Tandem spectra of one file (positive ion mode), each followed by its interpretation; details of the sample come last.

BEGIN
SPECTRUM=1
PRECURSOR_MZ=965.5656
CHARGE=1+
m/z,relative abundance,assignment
751.4340,100,
852.4813,87,C39H66N9O12+
733.4238,83,
308.1965,74,C16H26N3O3+
965.5656,63,C45H77N10O13+ precursor
638.3505,57,
620.3397,54,
537.3026,52,
650.3868,45,
211.1439,43,C11H19N2O2+
215.1389,41,C10H19N2O3+
409.2446,40,
723.4400,38,
183.1490,38,C10H19N2O+
391.2335,37,
421.2806,25,
752.4370,23,
853.4849,22,
END
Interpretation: Tentatively CCC(C)C(N)C(=O)N1CCCC1C(=O)N1CCCC1C(=O)NC(CC(C)C)C(=O)NC(C(=O)NC(CCC(N)=O)C(=O)NC(C(=O)N1CCCC1C(=O)NC(C(=O)O)C(C)C)C(C)O)C(C)O or a related isomer (C45H76N10O13, [M+H]+). Likely class: Polypeptides. Confidence 0.50. RT = 184 s.
Structure candidates for C45H76N10O13 [M+H]+, most likely first: 0.50 CCC(C)C(N)C(=O)N1CCCC1C(=O)N1CCCC1C(=O)NC(CC(C)C)C(=O)NC(C(=O)NC(CCC(N)=O)C(=O)NC(C(=O)N1CCCC1C(=O)NC(C(=O)O)C(C)C)C(C)O)C(C)O; 0.50 none of these

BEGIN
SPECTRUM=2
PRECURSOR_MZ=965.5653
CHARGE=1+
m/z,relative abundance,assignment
751.4343,100,
852.4818,82,C39H66N9O12+
733.4241,79,
308.1966,77,C16H26N3O3+
638.3505,60,
965.5658,53,C45H77N10O13+ precursor
537.3026,49,
620.3400,48,
650.3865,46,
215.1390,45,C10H19N2O3+
211.1439,43,C11H19N2O2+
409.2442,42,
183.1491,42,C10H19N2O+
723.4396,42,
391.2338,35,
421.2806,25,
853.4851,22,
752.4367,21,
END
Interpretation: Tentatively CCC(C)C(N)C(=O)N1CCCC1C(=O)N1CCCC1C(=O)NC(CC(C)C)C(=O)NC(C(=O)NC(CCC(N)=O)C(=O)NC(C(=O)N1CCCC1C(=O)NC(C(=O)O)C(C)C)C(C)O)C(C)O or a related isomer (C45H76N10O13, [M+H]+). Likely class: Polypeptides. Confidence 0.50. RT = 189 s.
Structure candidates for C45H76N10O13 [M+H]+, most likely first: 0.50 CCC(C)C(N)C(=O)N1CCCC1C(=O)N1CCCC1C(=O)NC(CC(C)C)C(=O)NC(C(=O)NC(CCC(N)=O)C(=O)NC(C(=O)N1CCCC1C(=O)NC(C(=O)O)C(C)C)C(C)O)C(C)O; 0.50 none of these

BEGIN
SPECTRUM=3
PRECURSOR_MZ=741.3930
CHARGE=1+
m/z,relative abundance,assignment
230.1134,100,C9H16N3O4+
484.2917,74,
512.2863,65,
741.3920,58,C36H53N8O9+ precursor
365.2181,49,
337.2231,40,
155.0814,16,C7H11N2O2+
594.3248,15,C27H44N7O8+
183.1492,13,C10H19N2O+
217.1334,12,C13H17N2O+
485.2945,11,
724.3657,11,C36H50N7O9+ (loss of NH3)
513.2892,10,
252.1340,8,C12H18N3O3+
467.2646,8,
211.1439,8,C11H19N2O2+
302.1498,8,C16H20N3O3+
245.1283,7,C14H17N2O2+
END
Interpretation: Tentatively CCC(C)C(NC(=O)C1CCCN1C(=O)CNC(=O)C1CCCN1C(=O)C(N)Cc1ccccc1)C(=O)N1CCCC1C(=O)NC(CC(N)=O)C(=O)O or a related isomer (C36H52N8O9, [M+H]+). Confidence 0.55. RT = 191 s.
Structure candidates for C36H52N8O9 [M+H]+, most likely first: 0.55 CCC(C)C(NC(=O)C1CCCN1C(=O)CNC(=O)C1CCCN1C(=O)C(N)Cc1ccccc1)C(=O)N1CCCC1C(=O)NC(CC(N)=O)C(=O)O; 0.03 CC(C)CC(NC(=O)C1CCCN1C(=O)CNC(=O)C1CCCN1C(=O)C(N)Cc1ccccc1)C(=O)N1CCCC1C(=O)NC(CC(N)=O)C(=O)O (in silico); 0.42 none of these

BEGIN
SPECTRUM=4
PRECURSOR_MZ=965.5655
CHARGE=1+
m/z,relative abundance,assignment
751.4340,100,
852.4819,92,
308.1966,75,C16H26N3O3+
733.4241,72,
965.5655,65,C45H77N10O13+ precursor
638.3503,63,
537.3024,50,
650.3868,49,
211.1439,47,C11H19N2O2+
620.3399,47,
723.4394,45,
409.2442,45,
215.1389,39,C10H19N2O3+
183.1491,38,C10H19N2O+
391.2337,37,
421.2808,25,
734.4257,22,
853.4845,22,
END
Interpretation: Tentatively CCC(C)C(N)C(=O)N1CCCC1C(=O)N1CCCC1C(=O)NC(CC(C)C)C(=O)NC(C(=O)NC(CCC(N)=O)C(=O)NC(C(=O)N1CCCC1C(=O)NC(C(=O)O)C(C)C)C(C)O)C(C)O or a related isomer (C45H76N10O13, [M+H]+). Likely class: Polypeptides. Confidence 0.50. RT = 194 s.
Structure candidates for C45H76N10O13 [M+H]+, most likely first: 0.50 CCC(C)C(N)C(=O)N1CCCC1C(=O)N1CCCC1C(=O)NC(CC(C)C)C(=O)NC(C(=O)NC(CCC(N)=O)C(=O)NC(C(=O)N1CCCC1C(=O)NC(C(=O)O)C(C)C)C(C)O)C(C)O; 0.50 none of these

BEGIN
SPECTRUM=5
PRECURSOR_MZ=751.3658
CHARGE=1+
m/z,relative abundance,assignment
489.2341,100,C24H33N4O7+
263.1388,90,C14H19N2O3+
326.1708,72,C15H24N3O5+
166.0862,50,C9H12NO2+
261.1232,43,C14H17N2O3+
197.1283,32,C10H17N2O2+
233.1283,32,C13H17N2O2+
169.1334,31,C9H17N2O+
461.2391,31,
360.1915,29,C19H26N3O4+
342.1810,25,C19H24N3O3+
751.3655,16,C38H51N6O10+ precursor
490.2373,16,
136.0756,16,C8H10NO+
209.0919,13,C10H13N2O3+
120.0807,12,C8H10N+
293.1129,9,C14H17N2O5+
374.1707,9,C19H24N3O5+
END
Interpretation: Likely CC(C)C(NC(=O)C1CCCN1C(=O)C(N)Cc1ccc(O)cc1)C(=O)NC(CCC(=O)O)C(=O)N1CCCC1C(=O)NC(Cc1ccccc1)C(=O)O or a close isomer (C38H50N6O10, [M+H]+). Confidence 0.79. RT = 195 s.
Structure candidates for C38H50N6O10 [M+H]+, most likely first: 0.79 CC(C)C(NC(=O)C1CCCN1C(=O)C(N)Cc1ccc(O)cc1)C(=O)NC(CCC(=O)O)C(=O)N1CCCC1C(=O)NC(Cc1ccccc1)C(=O)O; 0.21 none of these

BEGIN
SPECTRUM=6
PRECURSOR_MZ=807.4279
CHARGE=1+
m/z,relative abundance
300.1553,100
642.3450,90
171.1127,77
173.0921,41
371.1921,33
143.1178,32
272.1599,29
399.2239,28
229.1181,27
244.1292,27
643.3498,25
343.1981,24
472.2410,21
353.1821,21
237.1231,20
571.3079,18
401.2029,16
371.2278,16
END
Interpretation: By mass alone: 173.0921 C7H13N2O3+. RT = 198 s

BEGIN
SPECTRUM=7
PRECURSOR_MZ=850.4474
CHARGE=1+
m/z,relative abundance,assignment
257.1282,100,C15H17N2O2+
593.3444,83,
230.1134,70,C9H16N3O4+
349.2231,70,
621.3396,70,
411.2028,66,
201.1384,60,C13H17N2+
229.1334,39,C14H17N2O+
850.4458,29,C42H60N9O10+ precursor
377.2175,26,
132.0807,20,C9H10N+
264.1337,17,C13H18N3O3+
622.3439,16,
183.1488,13,C10H19N2O+
524.2858,10,
594.3457,10,
167.0813,10,C8H11N2O2+
129.1021,9,C6H13N2O+
END
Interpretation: Tentative composition C42H60N9O10+. Confidence 0.59. RT = 199 s

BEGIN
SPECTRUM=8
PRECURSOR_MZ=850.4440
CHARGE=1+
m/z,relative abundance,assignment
257.1283,100,C15H17N2O2+
593.3441,89,
621.3387,81,
411.2027,78,
230.1135,70,C9H16N3O4+
349.2236,68,
201.1385,61,C13H17N2+
229.1335,51,C14H17N2O+
132.0806,30,C9H10N+
850.4443,28,C42H60N9O10+ precursor
377.2184,28,
594.3466,24,
622.3425,16,
183.1488,15,C10H19N2O+
524.2867,15,
354.1803,13,
508.2537,13,
167.0814,11,C8H11N2O2+
END
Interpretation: Tentative composition C42H60N9O10+. Confidence 0.59. RT = 200 s

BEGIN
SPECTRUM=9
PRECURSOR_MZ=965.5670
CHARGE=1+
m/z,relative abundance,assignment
751.4346,100,
852.4821,86,
308.1968,83,C16H26N3O3+
733.4247,82,
965.5663,61,C45H77N10O13+ precursor
638.3505,53,
620.3397,51,
650.3865,51,
537.3027,47,
211.1442,46,C11H19N2O2+
409.2444,41,
391.2337,39,
723.4399,38,
183.1492,36,C10H19N2O+
215.1391,33,C10H19N2O3+
752.4372,26,
421.2804,26,
707.4060,23,
END
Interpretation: Likely formula C45H76N10O13 ([M+H]+, ion C45H77N10O13+). Likely class: Polypeptides. Confidence 0.85. RT = 201 s.
Structure candidates for C45H76N10O13 [M+H]+, most likely first: 0.51 CCC(C)C(N)C(=O)N1CCCC1C(=O)N1CCCC1C(=O)NC(CC(C)C)C(=O)NC(C(=O)NC(CCC(N)=O)C(=O)NC(C(=O)N1CCCC1C(=O)NC(C(=O)O)C(C)C)C(C)O)C(C)O; 0.49 none of these

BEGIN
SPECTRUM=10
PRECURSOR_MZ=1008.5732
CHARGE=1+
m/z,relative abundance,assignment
680.3975,100,
468.2451,68,
567.3138,65,
226.1185,53,C10H16N3O3+
581.3295,45,
339.2027,43,
779.4667,39,
652.4031,27,
230.1136,21,C9H16N3O4+
681.4014,20,
438.2713,13,
751.4712,12,
666.3809,12,
455.2857,10,
410.2755,10,
325.1870,10,
549.3018,9,
356.2180,8,
END
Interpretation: Tentatively CCC(C)C(NC(=O)C(CCC(=O)O)NC(=O)C(CC(C)C)NC(=O)C(CCC(N)=O)NC(=O)C1CCCN1C(=O)C(N)C(C)C)C(=O)NC(C(=O)N1CCCC1C(=O)NC(CC(N)=O)C(=O)O)C(C)C or a related isomer (C46H77N11O14, [M+H]+). Confidence 0.51. RT = 201 s.
Structure candidates for C46H77N11O14 [M+H]+, most likely first: 0.26 CCC(C)C(NC(=O)C(CCC(=O)O)NC(=O)C(CC(C)C)NC(=O)C(CCC(N)=O)NC(=O)C1CCCN1C(=O)C(N)C(C)C)C(=O)NC(C(=O)N1CCCC1C(=O)NC(CC(N)=O)C(=O)O)C(C)C; 0.74 none of these

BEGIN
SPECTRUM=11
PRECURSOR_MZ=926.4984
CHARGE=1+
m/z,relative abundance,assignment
682.3920,100,
583.3238,91,
654.3972,53,
455.2649,49,
554.3336,35,
827.4297,33,C40H59N8O11+ (loss of C5H9NO)
342.1811,26,C19H24N3O3+
169.1335,24,C9H17N2O+
683.3961,24,
197.1284,20,C10H17N2O2+
245.1131,20,C10H17N2O5+
486.2711,19,
584.3265,18,
245.1283,18,C14H17N2O2+
355.1605,17,
526.3383,17,
441.2496,15,
358.2123,12,C20H28N3O3+
END
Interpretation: Tentatively CCC(C)C(NC(=O)C(Cc1ccccc1)NC(=O)C1CCCN1C(=O)C1CCCN1C(=O)C(N)C(C)C)C(=O)NC(CCC(N)=O)C(=O)N1CCCC1C(=O)NC(CCC(=O)O)C(=O)O or a related isomer (C45H67N9O12, [M+H]+). Confidence 0.51. RT = 203 s

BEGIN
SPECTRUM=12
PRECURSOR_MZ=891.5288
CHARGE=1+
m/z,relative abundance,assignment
326.2072,100,
453.2453,79,
538.3343,70,
566.3293,61,
549.3024,27,
340.1616,25,
229.1545,24,C11H21N2O3+
226.1187,22,C10H16N3O3+
425.2503,19,
521.3085,12,
436.2184,10,
539.3364,10,
454.2483,9,
567.3334,9,
327.2107,8,
101.0709,7,C4H9N2O+
211.1435,6,C11H19N2O2+
243.1089,5,
END
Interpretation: Tentatively CCC(C)C(NC(=O)C(CC(N)=O)NC(=O)C(CCC(N)=O)NC(=O)C1CCCN1C(=O)C(N)CC(C)C)C(=O)N1CCCC1C(=O)N1CCCC1C(=O)NC(CC(C)C)C(=O)O or a related isomer (C42H70N10O11, [M+H]+). Confidence 0.51. RT = 203 s.
Structure candidates for C42H70N10O11 [M+H]+, most likely first: 0.13 CCC(C)C(NC(=O)C(CC(N)=O)NC(=O)C(CCC(N)=O)NC(=O)C1CCCN1C(=O)C(N)CC(C)C)C(=O)N1CCCC1C(=O)N1CCCC1C(=O)NC(CC(C)C)C(=O)O; 0.87 none of these

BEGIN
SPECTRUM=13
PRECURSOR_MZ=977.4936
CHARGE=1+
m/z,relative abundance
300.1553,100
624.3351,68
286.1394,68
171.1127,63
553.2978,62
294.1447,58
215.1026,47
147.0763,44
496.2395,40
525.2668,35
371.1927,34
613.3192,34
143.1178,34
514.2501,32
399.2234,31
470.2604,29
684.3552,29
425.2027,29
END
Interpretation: By mass alone: 147.0763 C5H11N2O3+. RT = 203 s

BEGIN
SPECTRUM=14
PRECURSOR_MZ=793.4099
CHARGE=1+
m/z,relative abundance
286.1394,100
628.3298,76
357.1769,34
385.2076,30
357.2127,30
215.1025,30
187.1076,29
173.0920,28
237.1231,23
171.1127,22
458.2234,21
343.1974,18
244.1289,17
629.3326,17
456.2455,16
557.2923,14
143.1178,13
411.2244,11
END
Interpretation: By mass alone: 173.0920 C7H13N2O3+. RT = 206 s

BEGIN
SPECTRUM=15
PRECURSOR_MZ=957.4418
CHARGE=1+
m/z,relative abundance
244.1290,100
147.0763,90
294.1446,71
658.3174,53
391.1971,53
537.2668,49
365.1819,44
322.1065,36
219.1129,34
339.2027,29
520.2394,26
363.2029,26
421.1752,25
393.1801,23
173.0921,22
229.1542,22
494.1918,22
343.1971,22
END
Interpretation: By mass alone: 173.0921 C7H13N2O3+, 147.0763 C5H11N2O3+. RT = 208 s

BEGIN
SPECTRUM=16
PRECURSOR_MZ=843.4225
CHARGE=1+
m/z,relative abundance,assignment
843.4216,100,C38H60N8NaO12+ precursor
603.3473,11,
744.3535,11,
745.3574,2,
604.3510,2,
504.2790,2,
229.1549,1,C11H21N2O3+
494.2611,1,
407.2267,1,
647.3000,1,
END
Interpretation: Likely formula C38H60N8O12 ([M+Na]+, ion C38H60N8NaO12+). This ion alone may not settle the call. Confidence 0.87. RT = 209 s

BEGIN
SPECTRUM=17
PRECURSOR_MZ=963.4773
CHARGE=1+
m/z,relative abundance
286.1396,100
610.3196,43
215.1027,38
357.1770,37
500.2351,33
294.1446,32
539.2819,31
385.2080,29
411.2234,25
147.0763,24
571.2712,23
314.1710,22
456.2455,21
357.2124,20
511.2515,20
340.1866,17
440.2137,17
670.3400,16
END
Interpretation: By mass alone: 147.0763 C5H11N2O3+. RT = 210 s

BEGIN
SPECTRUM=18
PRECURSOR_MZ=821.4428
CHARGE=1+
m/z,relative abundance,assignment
215.1391,100,C10H19N2O3+
437.2030,83,
169.1335,66,C9H17N2O+
409.2081,51,
656.3619,38,
272.1606,34,
338.1345,31,
314.1710,30,
185.1284,25,C9H17N2O2+
385.2439,19,
197.1283,18,C10H17N2O2+
157.1336,16,C8H17N2O+
550.2861,15,
310.2127,14,C16H28N3O3+
581.3665,13,
173.0922,12,C7H13N2O3+
367.2334,12,
155.0818,12,C7H11N2O2+
END
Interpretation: Likely formula C38H60N8O12 ([M+H]+, ion C38H61N8O12+). Likely class: Polypeptides. Confidence 0.88. RT = 211 s.
Structure candidates for C38H60N8O12 [M+H]+, most likely first: 0.17 CC(C)CC(NC(=O)C(NC(=O)C1CCCN1C(=O)C(CCC(=O)O)NC(=O)C1CCC(=O)N1)C(C)C)C(=O)NCC(=O)N1CCCC1C(=O)NC(C(=O)O)C(C)C (in silico); 0.83 none of these

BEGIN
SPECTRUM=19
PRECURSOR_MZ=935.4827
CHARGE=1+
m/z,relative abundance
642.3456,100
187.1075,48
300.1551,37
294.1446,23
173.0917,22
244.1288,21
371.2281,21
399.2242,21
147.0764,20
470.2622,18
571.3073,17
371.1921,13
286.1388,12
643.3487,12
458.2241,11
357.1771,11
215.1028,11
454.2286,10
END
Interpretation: By mass alone: 173.0917 C7H13N2O3+, 147.0764 C5H11N2O3+. RT = 212 s

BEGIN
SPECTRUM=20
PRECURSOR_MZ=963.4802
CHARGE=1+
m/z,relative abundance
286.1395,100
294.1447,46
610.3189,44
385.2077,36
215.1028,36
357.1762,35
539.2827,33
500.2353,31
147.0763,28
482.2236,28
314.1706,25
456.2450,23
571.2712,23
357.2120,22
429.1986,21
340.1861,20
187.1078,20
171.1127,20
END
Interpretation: By mass alone: 147.0763 C5H11N2O3+. RT = 213 s

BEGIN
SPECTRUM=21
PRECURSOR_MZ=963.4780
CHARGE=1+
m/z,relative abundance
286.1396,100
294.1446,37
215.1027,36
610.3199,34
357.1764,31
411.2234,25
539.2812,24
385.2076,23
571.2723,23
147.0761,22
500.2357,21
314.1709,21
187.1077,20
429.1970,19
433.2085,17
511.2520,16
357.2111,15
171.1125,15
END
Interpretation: By mass alone: 147.0761 C5H11N2O3+. RT = 213 s

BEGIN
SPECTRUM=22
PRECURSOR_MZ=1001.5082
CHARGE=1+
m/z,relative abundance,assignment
594.3243,100,
337.2231,88,
365.2181,87,
1001.5074,52,C50H69N10O12+ precursor
230.1135,52,C9H16N3O4+
772.4022,33,
744.4077,30,
183.1491,25,C10H19N2O+
577.2976,22,
741.3923,22,
595.3281,17,
528.2812,17,
512.2859,16,
155.0813,14,C7H11N2O2+
252.1342,12,C12H18N3O3+
984.4816,12,C50H66N9O12+ (loss of NH3)
500.2862,12,
261.1232,11,C14H17N2O3+
END
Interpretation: Tentatively CCC(C)C(NC(=O)C1CCCN1C(=O)CNC(=O)C1CCCN1C(=O)C(Cc1ccccc1)NC(=O)C1CCCN1C(=O)C(N)Cc1ccc(O)cc1)C(=O)N1CCCC1C(=O)NC(CC(N)=O)C(=O)O or a related isomer (C50H68N10O12, [M+H]+). Likely class: Carboxylic acids and derivatives. Confidence 0.51. RT = 214 s.
Structure candidates for C50H68N10O12 [M+H]+, most likely first: 0.38 CCC(C)C(NC(=O)C1CCCN1C(=O)CNC(=O)C1CCCN1C(=O)C(Cc1ccccc1)NC(=O)C1CCCN1C(=O)C(N)Cc1ccc(O)cc1)C(=O)N1CCCC1C(=O)NC(CC(N)=O)C(=O)O; 0.62 none of these

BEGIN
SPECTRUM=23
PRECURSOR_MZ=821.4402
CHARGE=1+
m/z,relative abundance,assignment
656.3611,100,
314.1707,90,
185.1283,70,C9H17N2O2+
157.1335,42,C8H17N2O+
173.0920,38,C7H13N2O3+
413.2391,31,
272.1602,25,C12H22N3O4+
244.1289,25,C10H18N3O4+
237.1232,24,C12H17N2O3+
343.1972,20,
585.3239,20,
385.2081,19,
657.3640,18,
229.1182,16,C10H17N2O4+
484.2762,15,
385.2444,14,
439.2546,13,
171.1127,13,C8H15N2O2+
END
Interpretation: Likely formula C38H60N8O12 ([M+H]+, ion C38H61N8O12+). This scan alone may not settle the call. Confidence 0.85. RT = 214 s.
Structure candidates for C38H60N8O12 [M+H]+, most likely first: 0.14 CC(C)CC(NC(=O)C(NC(=O)C1CCCN1C(=O)C(CCC(=O)O)NC(=O)C1CCC(=O)N1)C(C)C)C(=O)NCC(=O)N1CCCC1C(=O)NC(C(=O)O)C(C)C (in silico); 0.86 none of these

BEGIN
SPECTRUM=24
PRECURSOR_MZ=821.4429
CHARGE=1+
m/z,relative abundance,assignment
314.1708,100,
656.3610,78,
185.1284,68,C9H17N2O2+
173.0920,49,C7H13N2O3+
157.1335,40,C8H17N2O+
413.2395,39,
244.1286,32,C10H18N3O4+
272.1607,31,
215.1391,26,C10H19N2O3+
229.1182,22,C10H17N2O4+
657.3622,21,
385.2448,21,
237.1231,17,C12H17N2O3+
585.3232,17,
343.1971,15,
472.2404,15,
300.1549,14,C13H22N3O5+
243.1337,14,C11H19N2O4+
END
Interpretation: Likely formula C38H60N8O12 ([M+H]+, ion C38H61N8O12+). This scan alone may not settle the call. Confidence 0.75. RT = 219 s.
Structure candidates for C38H60N8O12 [M+H]+, most likely first: 0.12 CC(C)CC(NC(=O)C(NC(=O)C1CCCN1C(=O)C(CCC(=O)O)NC(=O)C1CCC(=O)N1)C(C)C)C(=O)NCC(=O)N1CCCC1C(=O)NC(C(=O)O)C(C)C (in silico); 0.88 none of these

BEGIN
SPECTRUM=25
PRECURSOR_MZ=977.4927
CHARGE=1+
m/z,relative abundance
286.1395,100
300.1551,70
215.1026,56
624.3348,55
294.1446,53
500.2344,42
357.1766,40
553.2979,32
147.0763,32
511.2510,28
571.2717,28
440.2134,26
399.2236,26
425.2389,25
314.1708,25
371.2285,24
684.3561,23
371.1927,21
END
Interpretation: By mass alone: 147.0763 C5H11N2O3+. RT = 219 s

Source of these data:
Organism: Streptomyces sp.
Instrument: Q Exactive
Sample: material: culture extract; time: 14 days; extract: methanol; method: C18 reversed phase, positive mode DDA, Q Exactive; medium: ISP-2 agar
Study: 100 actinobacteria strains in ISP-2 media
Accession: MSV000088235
